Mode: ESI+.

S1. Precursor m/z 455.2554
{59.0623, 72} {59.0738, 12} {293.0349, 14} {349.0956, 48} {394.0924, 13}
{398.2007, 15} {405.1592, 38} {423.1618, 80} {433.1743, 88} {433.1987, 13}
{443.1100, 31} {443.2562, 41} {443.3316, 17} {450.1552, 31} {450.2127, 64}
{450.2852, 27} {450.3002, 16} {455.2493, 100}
Ion formula probably C26H35N2O5+. Another ion of the same compound would help confirm this. Elutes at 1.0 min.

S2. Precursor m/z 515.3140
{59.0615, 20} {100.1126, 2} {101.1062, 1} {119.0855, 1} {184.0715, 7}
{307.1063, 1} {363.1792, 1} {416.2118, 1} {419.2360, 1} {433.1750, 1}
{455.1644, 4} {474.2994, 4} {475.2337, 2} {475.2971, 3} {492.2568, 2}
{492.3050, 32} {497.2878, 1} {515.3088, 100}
Low-mass fragments fit 100.1126 C6H14N+, 59.0615 C2H7N2+. Elutes at 1.0 min.

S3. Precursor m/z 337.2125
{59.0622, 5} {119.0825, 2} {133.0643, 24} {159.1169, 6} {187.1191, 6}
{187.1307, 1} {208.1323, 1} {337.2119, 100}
Ranked ion formulas (unconfirmed): C18H29N2O4+, score 0.61. Top candidate: [M+H]+ of C18H28N2O4. Under C18H29N2O4+: assigned ions: 208.1323 C12H18NO2+, 187.1307 C10H19O3+, 159.1169 C12H15+, 133.0643 C9H9O+, 119.0825 C4H11N2O2+. Elutes at 1.0 min.

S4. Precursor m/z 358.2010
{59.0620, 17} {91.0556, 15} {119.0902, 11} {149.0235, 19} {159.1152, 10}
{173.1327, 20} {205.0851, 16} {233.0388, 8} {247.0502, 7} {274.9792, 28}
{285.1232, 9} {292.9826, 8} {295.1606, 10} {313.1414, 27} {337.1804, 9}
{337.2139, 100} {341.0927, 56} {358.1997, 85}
Losses from the precursor: C2H7N to 313.1414. Low-mass fragments fit 173.1327 C13H17+. Elutes at 1.0 min.

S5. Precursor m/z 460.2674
{107.0861, 1} {119.0855, 63}(C9H11+) {129.0533, 2} {133.0633, 4}(C9H9O+) {135.0799, 20}(C9H11O+)
{147.0642, 2} {187.1113, 2} {249.1113, 2} {281.1373, 12}(C15H21O5+) {309.1671, 3}(C17H25O5+)
{383.1836, 2} {397.2010, 2} {415.2105, 69}(C24H31O6+ (loss of C2H7N)) {425.2298, 4}(C26H33O5+ (loss of H2O + NH3)) {427.2355, 2}
{456.1651, 3} {456.2862, 4} {460.2682, 100}(precursor)
Ion formula probably C26H38NO6+. Estimated probability 0.59. Elutes at 1.1 min.

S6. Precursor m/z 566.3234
{104.1058, 3}(C5H14NO+) {124.9992, 1} {184.0722, 19} {261.1100, 2} {263.1268, 2}
{415.2082, 1} {439.2484, 2} {457.2594, 3} {493.1703, 3} {494.3226, 4}
{502.2816, 3} {502.3147, 15} {502.3789, 1} {506.2500, 1} {507.2437, 2}(C25H41NaO7P+ (loss of C3H9N))
{548.3123, 6}(C28H48NNaO6P+ (loss of H2O)) {564.5119, 1} {566.3227, 100}(precursor)
The ion is C28H50NNaO7P+. Likely class: Glycerophospholipids. A better scan would help confirm this. Estimated probability 0.95. Elutes at 1.1 min.

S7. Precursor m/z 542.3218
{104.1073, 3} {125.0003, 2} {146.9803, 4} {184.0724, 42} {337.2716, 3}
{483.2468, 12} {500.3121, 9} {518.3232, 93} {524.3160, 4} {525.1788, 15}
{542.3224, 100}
The ion is C28H49NO7P+. Elutes at 1.1 min.

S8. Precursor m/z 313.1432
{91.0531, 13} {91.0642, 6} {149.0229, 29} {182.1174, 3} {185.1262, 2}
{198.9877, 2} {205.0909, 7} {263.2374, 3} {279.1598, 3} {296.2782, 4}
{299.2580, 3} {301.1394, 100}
The ion is C19H21O4+. A better scan would help confirm this. Much of the strong signal is not assigned to this ion. Elutes at 1.1 min.

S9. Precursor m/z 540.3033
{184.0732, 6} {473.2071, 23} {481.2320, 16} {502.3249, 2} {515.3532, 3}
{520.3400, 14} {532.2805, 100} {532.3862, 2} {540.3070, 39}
Ion formula probably C26H48NNaO7P+. Much of the strong signal is not assigned to this ion. Elutes at 1.1 min.

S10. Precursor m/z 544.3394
{86.0979, 3} {124.9999, 6}(C2H6O4P+) {184.0733, 100}(C5H15NO4P+) {526.3303, 13}(C28H49NO6P+ (loss of H2O)) {542.5973, 3}
{544.3394, 83}(precursor)
Tentatively the lipid LPC 20:4 (C28H50NO7P, [M+H]+). Estimated probability 0.52. Elutes at 1.1 min.

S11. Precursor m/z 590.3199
{86.0971, 1} {104.1067, 1}(C5H14NO+) {146.9805, 3}(C2H5NaO4P+) {385.2739, 2} {407.2549, 4}
{523.2209, 9} {531.2478, 32}(C27H41NaO7P+ (loss of C3H9N)) {582.2954, 28} {588.4453, 1} {590.3212, 100}(precursor)
Tentatively the lipid LPC 22:6 (C30H50NO7P, [M+Na]+). Estimated probability 0.58. Elutes at 1.2 min.

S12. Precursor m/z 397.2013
{101.0242, 5}(C4H5O3+) {107.0853, 7}(C8H11+) {119.0852, 17}(C9H11+) {129.0540, 4}(C6H9O3+) {133.0640, 16}(C9H9O+)
{133.0997, 3}(C10H13+) {135.0797, 36}(C9H11O+) {145.1000, 4}(C11H13+) {149.0949, 5}(C10H13O+) {157.1005, 4}(C12H13+)
{161.0954, 3}(C11H13O+) {171.1158, 3}(C13H15+) {173.0952, 2}(C12H13O+) {199.1112, 5}(C14H15O+) {207.1003, 30}(C12H15O3+)
{217.1225, 2}(C14H17O2+) {263.1271, 27}(C15H19O4+) {397.2003, 100}(precursor)
Ion formula probably C24H29O5+. Estimated probability 0.58. Elutes at 1.2 min.
Possible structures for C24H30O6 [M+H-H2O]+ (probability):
- 0.10 Dimethyldibenzylidene sorbitol, Cc1ccc(C2OC3COC(c4ccc(C)c(C)c4)OC3C(C(O)CO)O2)cc1C
- 0.03 Cc1cc(C)cc(C2OC3COC(c4cc(C)cc(C)c4)OC3C(C(O)CO)O2)c1
- 0.87 not listed

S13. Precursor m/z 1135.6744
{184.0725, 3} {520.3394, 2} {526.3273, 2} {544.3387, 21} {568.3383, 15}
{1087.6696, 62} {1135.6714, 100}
Ion formula probably C60H101N2O14P2+. Another ion of the same compound would help confirm this. Elutes at 1.2 min.

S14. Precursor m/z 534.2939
{86.0969, 1} {104.1075, 3}(C5H14NO+) {146.9812, 3} {162.9546, 3}(C2H5KO4P+) {184.0721, 1}
{313.2725, 10}(C19H37O3+) {459.2460, 31} {475.2202, 19}(C21H41KO7P+ (loss of C3H9N)) {518.3196, 36} {534.2938, 100}(precursor)
Ion formula probably C24H50KNO7P+. Estimated probability 0.64. Elutes at 1.5 min.

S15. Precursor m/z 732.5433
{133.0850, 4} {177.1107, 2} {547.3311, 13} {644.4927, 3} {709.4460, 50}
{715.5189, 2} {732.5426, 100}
Ion formula probably C36H78NO13+. A better scan would help confirm this. Elutes at 1.5 min.

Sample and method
Species: Mus musculus
Study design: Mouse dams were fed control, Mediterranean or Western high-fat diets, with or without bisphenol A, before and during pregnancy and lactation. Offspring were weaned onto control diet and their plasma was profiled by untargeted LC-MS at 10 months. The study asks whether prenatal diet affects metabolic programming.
Sample metadata: material: plasma; treatment: maternal control diet plus BPA; time: 10 months
Study: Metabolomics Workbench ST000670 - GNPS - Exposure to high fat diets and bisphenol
